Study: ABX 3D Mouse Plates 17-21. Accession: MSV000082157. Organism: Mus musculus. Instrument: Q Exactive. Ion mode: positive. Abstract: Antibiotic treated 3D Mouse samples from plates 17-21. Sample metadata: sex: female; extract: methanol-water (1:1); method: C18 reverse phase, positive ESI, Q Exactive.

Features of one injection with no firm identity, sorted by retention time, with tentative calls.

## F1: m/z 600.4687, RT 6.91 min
	87.044 <526> C4H7O2+
	89.060 <10000> C4H9O2+
	133.086 <6245> C6H13O3+
	177.112 <1620> C8H17O4+
	415.254 <813> C18H39O10+
ID: [M+NH4]+ of C30H62O10; probably Polidocanol, CCCCCCCCCCCCOCCOCCOCCOCCOCCOCCOCCOCCOCCO or a near isomer. Class: Organooxygen compounds. Estimated probability 0.86.
Chance of each structure for C30H62O10 [M+NH4]+: Polidocanol, CCCCCCCCCCCCOCCOCCOCCOCCOCCOCCOCCOCCOCCO, p=86%; something else, p=14%

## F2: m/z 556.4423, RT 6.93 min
	87.044 <531> C4H7O2+
	89.060 <10000> C4H9O2+
	133.086 <6245> C6H13O3+
	177.112 <1781> C8H17O4+
	371.228 <1606> C16H35O9+
ID: [M+NH4]+ of C28H58O9; probably Octaethylene glycol monododecyl ether, CCCCCCCCCCCCOCCOCCOCCOCCOCCOCCOCCOCCO or a near isomer. Class: Organooxygen compounds. Estimated probability 0.75.
Chance of each structure for C28H58O9 [M+NH4]+: Octaethylene glycol monododecyl ether, CCCCCCCCCCCCOCCOCCOCCOCCOCCOCCOCCOCCO, p=75%; something else, p=25%

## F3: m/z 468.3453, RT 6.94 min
	57.034 <584> C3H5O+
	57.070 <1982> C4H9+
	62.060 <8579> C2H8NO+
	71.086 <1924> C5H11+
	75.044 <5952> C3H7O2+
	85.101 <1538> C6H13+
	89.060 <10000>
	98.984 <1841> H4O4P+
	133.086 <4854>
	142.027 <435> C2H9NO4P+
	155.010 <760> C3H8O5P+
	177.113 <1227>
	283.175 <3079>
	327.327 <1243>
	425.303 <1605> C21H46O6P+ loss of C2H5N
ID: A weak lead: LPE O-18:0, C23H50NO6P, [M+H]+. Estimated probability 0.58.

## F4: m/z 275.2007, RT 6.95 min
	81.070 <713> C6H9+
	83.012 <724>
	84.904 <570>
	88.075 <762>
	105.070 <1255> C8H9+
	106.086 <724>
	121.066 <699> C8H9O+
	128.849 <591>
	131.085 <729> C10H11+
	133.101 <1384> C10H13+
	188.948 <641>
	275.201 <10000> C18H27O2+ (precursor)
ID: Likely formula C18H26O2 ([M+H]+, ion C18H27O2+). Estimated probability 0.76.
Chance of each structure for C18H26O2 [M+H]+: Empenthrin, C#CC(OC(=O)C1C(C=C(C)C)C1(C)C)C(C)=CCC, p=38%; C=CCC1=C(C)C(OC(=O)C2C(C)(C)C2(C)C)CC1=C, p=11%; Cinmethylin, Cc1ccccc1COC1CC2(C(C)C)CCC1(C)O2, p=4%; something else, p=47%

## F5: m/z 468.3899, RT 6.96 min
	57.070 <412> C4H9+
	62.060 <1186>
	75.044 <770> C3H7O2+
	89.060 <10000>
	133.086 <5474>
	177.112 <1689>
	195.122 <474> C8H19O5+
	283.175 <3157> C12H27O7+
ID: Likely formula C24H50O7 ([M+NH4]+, ion C24H54NO7+). Class: Organooxygen compounds. Estimated probability 0.89.
Chance of each structure for C24H50O7 [M+NH4]+: Hexaethylene glycol monododecyl ether, CCCCCCCCCCCCOCCOCCOCCOCCOCCOCCO, p=15%; CCCCCCCCCCC(C)OCCOCCOCCOCCOCCOCCO (in silico), p=5%; CCCCCCCC(CCCC)OCCOCCOCCOCCOCCOCCO, p=4%; something else, p=76%

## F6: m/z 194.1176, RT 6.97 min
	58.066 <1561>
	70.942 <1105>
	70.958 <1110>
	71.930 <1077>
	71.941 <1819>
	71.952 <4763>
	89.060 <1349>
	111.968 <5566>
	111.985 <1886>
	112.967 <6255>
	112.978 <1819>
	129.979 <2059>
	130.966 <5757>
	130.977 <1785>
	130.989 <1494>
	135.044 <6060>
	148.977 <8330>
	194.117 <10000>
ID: Composition C11H16NO2+; not identified further. Some main peaks are unassigned, so the spectrum may be mixed.

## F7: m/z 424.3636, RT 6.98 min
	89.060 <10000>
	133.086 <6313>
	177.113 <1137>
	239.149 <5928> C10H23O6+
ID: [M+NH4]+ of C22H46O6; probably Laureth-5, CCCCCCCCCCCCOCCOCCOCCOCCOCCO or a near isomer. Class: Organooxygen compounds. Estimated probability 0.78.
Chance of each structure for C22H46O6 [M+NH4]+: Laureth-5, CCCCCCCCCCCCOCCOCCOCCOCCOCCO, p=49%; CCCCCCCCCCC(C)OCCOCCOCCOCCOCCO, p=17%; CCCCCCCCCC(CC)OCCOCCOCCOCCOCCO, p=9%; CCCCCCCC(CCCC)OCCOCCOCCOCCOCCO, p=4%; something else, p=21%

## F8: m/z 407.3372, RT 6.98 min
	83.961 <499>
	89.060 <10000>
	118.896 <498>
	133.086 <5942>
	195.122 <778> C8H19O5+
	239.151 <1136>
ID: [M+H]+ of C22H46O6; probably Laureth-5, CCCCCCCCCCCCOCCOCCOCCOCCOCCO or a near isomer. Class: Organooxygen compounds. Estimated probability 0.74.
Chance of each structure for C22H46O6 [M+H]+: Laureth-5, CCCCCCCCCCCCOCCOCCOCCOCCOCCO, p=74%; something else, p=26%
